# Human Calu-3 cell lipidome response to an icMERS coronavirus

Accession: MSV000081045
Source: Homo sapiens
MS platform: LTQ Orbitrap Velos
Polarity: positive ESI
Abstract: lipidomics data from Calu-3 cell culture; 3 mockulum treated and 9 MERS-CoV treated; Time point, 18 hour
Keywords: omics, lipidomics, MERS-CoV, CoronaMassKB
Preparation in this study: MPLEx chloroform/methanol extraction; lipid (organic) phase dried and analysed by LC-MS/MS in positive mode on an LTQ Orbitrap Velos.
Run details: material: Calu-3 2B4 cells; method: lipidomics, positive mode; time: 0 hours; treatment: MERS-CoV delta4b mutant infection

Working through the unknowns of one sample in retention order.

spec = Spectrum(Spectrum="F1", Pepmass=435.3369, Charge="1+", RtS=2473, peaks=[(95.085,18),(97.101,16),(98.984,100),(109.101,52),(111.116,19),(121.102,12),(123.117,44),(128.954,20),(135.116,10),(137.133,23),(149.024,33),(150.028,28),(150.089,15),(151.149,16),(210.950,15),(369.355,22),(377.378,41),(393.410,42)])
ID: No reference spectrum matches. Formula: undetermined. By mass alone: 151.149 C11H19+, 137.133 C10H17+, 123.117 C9H15+, 121.102 C9H13+, 111.116 C8H15+, 109.101 C8H13+, 97.101 C7H13+, 95.085 C7H11+.

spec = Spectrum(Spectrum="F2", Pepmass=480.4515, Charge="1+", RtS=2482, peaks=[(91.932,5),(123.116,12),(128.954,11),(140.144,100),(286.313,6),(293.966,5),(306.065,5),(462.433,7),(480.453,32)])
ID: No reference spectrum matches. Formula candidates: C29H58N3O2+ (48% of fragment height). By mass alone: 140.144 C9H18N+, 123.116 C9H15+.

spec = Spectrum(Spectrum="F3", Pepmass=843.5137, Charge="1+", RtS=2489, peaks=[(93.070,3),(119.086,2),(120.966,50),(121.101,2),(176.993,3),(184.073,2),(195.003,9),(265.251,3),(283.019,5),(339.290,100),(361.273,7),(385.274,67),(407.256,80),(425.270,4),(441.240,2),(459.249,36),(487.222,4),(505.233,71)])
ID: Ion formula probably C46H77NaO10P+.
Fragment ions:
- 459.249 C21H41NaO7P+
- 385.274 C25H37O3+
- 339.290 C21H39O3+
- 283.019 C6H13NaO9P+
- 195.003 C3H9NaO6P+

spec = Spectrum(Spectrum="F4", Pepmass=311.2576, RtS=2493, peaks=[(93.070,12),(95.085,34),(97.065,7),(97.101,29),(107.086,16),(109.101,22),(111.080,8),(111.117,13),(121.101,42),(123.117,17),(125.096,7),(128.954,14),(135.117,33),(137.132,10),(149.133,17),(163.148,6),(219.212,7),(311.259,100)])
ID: Ion formula C19H35O3+; adduct and structure open.
Fragment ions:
- 311.259 C19H35O3+ precursor
- 219.212 C16H27+ (loss of C3H8O3)
- 163.148 C12H19+
- 149.133 C11H17+
- 137.132 C10H17+
- 135.117 C10H15+
- 125.096 C8H13O+
- 123.117 C9H15+
- 121.101 C9H13+
- 111.117 C8H15+
- 111.080 C7H11O+
- 109.101 C8H13+
- 107.086 C8H11+
- 97.101 C7H13+
- 97.065 C6H9O+
- 95.085 C7H11+
- 93.070 C7H9+

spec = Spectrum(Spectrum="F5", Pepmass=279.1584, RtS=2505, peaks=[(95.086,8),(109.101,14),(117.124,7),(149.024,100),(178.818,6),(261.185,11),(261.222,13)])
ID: C16H23O4+; most likely C16H22O4 as [M+H]+. No structure assigned. Likely class: Benzene and substituted derivatives.
Possible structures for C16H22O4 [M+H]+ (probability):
- Dibutyl phthalate, CCCCOC(=O)c1ccccc1C(=O)OCCCC, p=0.30
- Diisobutyl phthalate, CC(C)COC(=O)c1ccccc1C(=O)OCC(C)C, p=0.07
- MEHP, CCCCC(CC)COC(=O)c1ccccc1C(=O)O, p=0.05
- other, p=0.58
Fragment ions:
- 149.024 C8H5O3+
- 109.101 C8H13+
- 95.086 C7H11+

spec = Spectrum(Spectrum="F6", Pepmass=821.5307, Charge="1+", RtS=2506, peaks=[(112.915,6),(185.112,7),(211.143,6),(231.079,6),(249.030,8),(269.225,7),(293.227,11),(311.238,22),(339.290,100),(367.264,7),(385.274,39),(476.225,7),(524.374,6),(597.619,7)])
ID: Ion formula probably C46H78O10P+.
Fragment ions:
- 385.274 C25H37O3+
- 367.264 C25H35O2+
- 339.290 C21H39O3+
- 311.238 C22H31O+
- 293.227 C22H29+
- 231.079 C10H16O4P+

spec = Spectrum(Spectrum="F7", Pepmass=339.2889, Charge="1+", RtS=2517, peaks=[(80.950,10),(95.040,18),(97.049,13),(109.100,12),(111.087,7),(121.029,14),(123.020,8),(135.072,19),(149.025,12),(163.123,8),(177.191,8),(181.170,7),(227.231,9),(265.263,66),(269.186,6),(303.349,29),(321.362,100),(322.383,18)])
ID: Ion formula C21H39O3+; adduct and structure open. This scan alone may not settle the call. Much of the strong signal is not assigned to this ion.

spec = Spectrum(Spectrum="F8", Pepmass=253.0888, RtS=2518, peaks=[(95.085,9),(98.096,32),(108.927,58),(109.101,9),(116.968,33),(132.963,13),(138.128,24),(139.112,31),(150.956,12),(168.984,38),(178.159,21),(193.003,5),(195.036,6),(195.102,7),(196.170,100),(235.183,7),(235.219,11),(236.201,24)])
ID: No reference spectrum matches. Formula: undetermined. By mass alone: 139.112 C9H15O+, 109.101 C8H13+, 95.085 C7H11+.

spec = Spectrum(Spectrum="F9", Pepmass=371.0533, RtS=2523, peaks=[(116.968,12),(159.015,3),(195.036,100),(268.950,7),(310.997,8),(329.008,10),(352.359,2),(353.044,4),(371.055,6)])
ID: Likely metal adduct ion.

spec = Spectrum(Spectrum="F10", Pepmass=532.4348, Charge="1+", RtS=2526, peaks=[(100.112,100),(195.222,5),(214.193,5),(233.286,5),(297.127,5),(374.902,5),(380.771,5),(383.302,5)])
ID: Ion formula probably C33H58NO4+.
Fragment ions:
- 100.112 C6H14N+

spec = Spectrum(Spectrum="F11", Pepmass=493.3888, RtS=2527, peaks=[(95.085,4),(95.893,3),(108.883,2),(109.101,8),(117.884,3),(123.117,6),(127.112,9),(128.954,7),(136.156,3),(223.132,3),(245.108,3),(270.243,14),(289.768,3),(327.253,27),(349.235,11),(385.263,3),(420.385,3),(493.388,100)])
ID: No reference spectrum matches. Formula: undetermined. By mass alone: 127.112 C8H15O+, 123.117 C9H15+, 109.101 C8H13+, 95.085 C7H11+.

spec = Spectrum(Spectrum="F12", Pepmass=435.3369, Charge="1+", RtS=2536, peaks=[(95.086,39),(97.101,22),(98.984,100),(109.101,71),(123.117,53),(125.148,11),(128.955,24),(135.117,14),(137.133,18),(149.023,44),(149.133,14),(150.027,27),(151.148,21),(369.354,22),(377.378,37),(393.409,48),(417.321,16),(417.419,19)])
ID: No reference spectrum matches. Formula: undetermined. By mass alone: 151.148 C11H19+, 149.133 C11H17+, 137.133 C10H17+, 135.117 C10H15+, 123.117 C9H15+, 109.101 C8H13+, 97.101 C7H13+, 95.086 C7H11+.

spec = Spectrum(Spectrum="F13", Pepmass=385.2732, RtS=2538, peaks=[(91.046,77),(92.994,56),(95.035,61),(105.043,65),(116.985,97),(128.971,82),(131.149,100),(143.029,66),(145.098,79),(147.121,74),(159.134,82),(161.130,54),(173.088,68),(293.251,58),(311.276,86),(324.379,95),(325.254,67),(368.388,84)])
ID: Ion formula probably C25H37O3+. Much of the strong signal is not assigned to this ion.

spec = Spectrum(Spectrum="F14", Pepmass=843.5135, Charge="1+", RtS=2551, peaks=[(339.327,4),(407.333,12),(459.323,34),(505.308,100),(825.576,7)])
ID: Ion formula probably C46H77NaO10P+.
Fragment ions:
- 407.333 C29H43O+

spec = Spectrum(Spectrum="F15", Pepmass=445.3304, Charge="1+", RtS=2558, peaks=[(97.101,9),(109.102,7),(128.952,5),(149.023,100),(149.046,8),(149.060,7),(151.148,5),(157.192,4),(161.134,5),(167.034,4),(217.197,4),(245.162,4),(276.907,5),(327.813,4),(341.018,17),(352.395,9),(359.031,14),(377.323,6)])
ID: C28H45O4+; most likely C28H44O4 as [M+H]+. No structure assigned.
Possible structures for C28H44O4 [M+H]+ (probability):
- CCCCCCC=CCCOC(=O)c1ccccc1C(=O)OCCCCCCCCCC (in silico), p=0.11
- other, p=0.89
Fragment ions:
- 167.034 C8H7O4+
- 161.134 C12H17+
- 151.148 C11H19+
- 149.060 C9H9O2+
- 149.023 C8H5O3+
- 109.102 C8H13+
- 97.101 C7H13+

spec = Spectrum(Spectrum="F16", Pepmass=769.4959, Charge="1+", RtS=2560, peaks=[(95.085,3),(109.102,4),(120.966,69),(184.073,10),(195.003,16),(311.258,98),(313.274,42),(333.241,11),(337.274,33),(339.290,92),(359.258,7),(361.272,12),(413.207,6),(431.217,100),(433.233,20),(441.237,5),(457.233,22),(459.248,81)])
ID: Ion formula probably C40H75NaO10P+. Likely class: Glycerophospholipids.
Fragment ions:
- 459.248 C21H41NaO7P+
- 457.233 C21H39NaO7P+
- 441.237 C21H39NaO6P+
- 433.233 C19H39NaO7P+
- 431.217 C19H37NaO7P+
- 413.207 C19H35NaO6P+
- 361.272 C21H38NaO3+
- 359.258 C23H35O3+
- 339.290 C21H39O3+
- 337.274 C21H37O3+
- 333.241 C19H34NaO3+
- 313.274 C19H37O3+
- 311.258 C19H35O3+
- 195.003 C3H9NaO6P+

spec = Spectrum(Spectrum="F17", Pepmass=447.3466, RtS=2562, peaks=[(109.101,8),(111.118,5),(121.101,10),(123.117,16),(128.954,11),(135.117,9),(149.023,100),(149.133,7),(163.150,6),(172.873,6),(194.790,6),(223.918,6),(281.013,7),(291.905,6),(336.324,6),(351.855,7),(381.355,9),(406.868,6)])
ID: Tentatively Didecyl phthalate, CCCCCCCCCCOC(=O)c1ccccc1C(=O)OCCCCCCCCCC or a related isomer (C28H46O4, [M+H]+). Likely class: Benzene and substituted derivatives.
Possible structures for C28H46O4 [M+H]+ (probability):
- Didecyl phthalate, CCCCCCCCCCOC(=O)c1ccccc1C(=O)OCCCCCCCCCC, p=0.07
- bis(2-propylheptyl) benzene-1,2-dicarboxylate, CCCCCC(CCC)COC(=O)c1ccccc1C(=O)OCC(CCC)CCCCC, p=0.05
- other, p=0.88
Fragment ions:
- 149.133 C11H17+
- 149.023 C8H5O3+
- 135.117 C10H15+
- 123.117 C9H15+
- 121.101 C9H13+
- 111.118 C8H15+
- 109.101 C8H13+

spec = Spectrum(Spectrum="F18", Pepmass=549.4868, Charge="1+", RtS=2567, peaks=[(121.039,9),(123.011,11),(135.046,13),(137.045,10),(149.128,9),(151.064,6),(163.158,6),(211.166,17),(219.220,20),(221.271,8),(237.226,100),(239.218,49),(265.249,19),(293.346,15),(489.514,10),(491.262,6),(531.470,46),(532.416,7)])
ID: Ion formula probably C35H65O4+. This scan alone may not settle the call. Much of the strong signal is not assigned to this ion.

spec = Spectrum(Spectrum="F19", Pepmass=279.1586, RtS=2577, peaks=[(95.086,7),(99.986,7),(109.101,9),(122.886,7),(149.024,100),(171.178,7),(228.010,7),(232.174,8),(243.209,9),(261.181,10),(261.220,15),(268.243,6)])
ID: C16H23O4+; most likely C16H22O4 as [M+H]+. No structure assigned.
Possible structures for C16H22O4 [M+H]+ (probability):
- Dibutyl phthalate, CCCCOC(=O)c1ccccc1C(=O)OCCCC, p=0.12
- Octyl hydrogen phthalate, CCCCCCCCOC(=O)c1ccccc1C(=O)O, p=0.04
- Diisobutyl phthalate, CC(C)COC(=O)c1ccccc1C(=O)OCC(C)C, p=0.04
- other, p=0.80
Fragment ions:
- 149.024 C8H5O3+
- 109.101 C8H13+
- 95.086 C7H11+

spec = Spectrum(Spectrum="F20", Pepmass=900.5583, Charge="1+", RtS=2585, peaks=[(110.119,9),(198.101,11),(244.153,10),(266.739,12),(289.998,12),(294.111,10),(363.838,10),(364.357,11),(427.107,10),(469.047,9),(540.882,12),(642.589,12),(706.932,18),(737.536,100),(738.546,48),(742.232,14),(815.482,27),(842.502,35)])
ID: Ion formula probably C47H83NO13P+. This ion alone may not settle the call.
Fragment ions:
- 738.546 C42H77NO7P+
- 364.357 C24H46NO+
- 294.111 C11H21NO6P+

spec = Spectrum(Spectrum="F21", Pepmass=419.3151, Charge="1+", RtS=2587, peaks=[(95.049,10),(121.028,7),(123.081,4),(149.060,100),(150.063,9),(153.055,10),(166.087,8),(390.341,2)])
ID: C26H43O4+; most likely C26H42O4 as [M+H]+. No structure assigned.
Fragment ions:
- 153.055 C8H9O3+
- 149.060 C9H9O2+
- 123.081 C8H11O+
- 121.028 C7H5O2+
- 95.049 C6H7O+

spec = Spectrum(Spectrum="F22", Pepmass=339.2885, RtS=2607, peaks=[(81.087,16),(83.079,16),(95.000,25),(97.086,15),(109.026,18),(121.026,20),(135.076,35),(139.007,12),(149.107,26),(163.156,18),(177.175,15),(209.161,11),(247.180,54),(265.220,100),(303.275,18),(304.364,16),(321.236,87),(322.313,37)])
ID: Ion formula probably C21H39O3+. This scan alone may not settle the call. Much of the strong signal is not assigned to this ion.

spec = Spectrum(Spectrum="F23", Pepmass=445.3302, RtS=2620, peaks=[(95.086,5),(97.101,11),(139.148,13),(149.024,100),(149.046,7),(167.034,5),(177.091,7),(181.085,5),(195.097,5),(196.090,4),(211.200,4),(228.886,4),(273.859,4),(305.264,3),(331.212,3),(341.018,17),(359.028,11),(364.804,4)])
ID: C28H45O4+; most likely C28H44O4 as [M+H]+. No structure assigned.
Possible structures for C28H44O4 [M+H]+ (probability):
- CCCCCCC=CCCOC(=O)c1ccccc1C(=O)OCCCCCCCCCC (in silico), p=0.11
- other, p=0.89
Fragment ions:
- 177.091 C11H13O2+
- 167.034 C8H7O4+
- 149.024 C8H5O3+
- 139.148 C10H19+
- 97.101 C7H13+
- 95.086 C7H11+

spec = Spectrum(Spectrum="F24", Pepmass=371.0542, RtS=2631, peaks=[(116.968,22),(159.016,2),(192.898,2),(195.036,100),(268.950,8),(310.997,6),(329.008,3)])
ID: Likely metal adduct ion.

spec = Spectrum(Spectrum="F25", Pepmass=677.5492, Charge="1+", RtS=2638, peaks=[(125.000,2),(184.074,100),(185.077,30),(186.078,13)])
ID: Likely inorganic or metal-containing ion. This scan alone may not settle the call.
